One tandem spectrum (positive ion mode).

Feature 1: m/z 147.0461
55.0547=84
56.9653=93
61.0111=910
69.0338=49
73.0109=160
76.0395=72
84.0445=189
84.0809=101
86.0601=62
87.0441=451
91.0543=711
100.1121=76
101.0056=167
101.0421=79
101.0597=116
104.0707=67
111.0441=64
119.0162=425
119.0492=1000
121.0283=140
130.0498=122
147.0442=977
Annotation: By mass alone: 91.0543 C7H7+, 87.0441 C4H7O2+, 86.0601 C4H8NO+, 84.0809 C5H10N+, 84.0445 C4H6NO+, 55.0547 C4H7+. Formula: undetermined. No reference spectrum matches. Retention 0.8 min.

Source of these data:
Organism or sample type: Homo sapiens
Instrument: Q Exactive
This injection: material: urine; method: C18 positive ESI, Q Exactive; extract: methanol; clinical group: healthy
Dataset: Amerindians UrbanizationGradient
Repository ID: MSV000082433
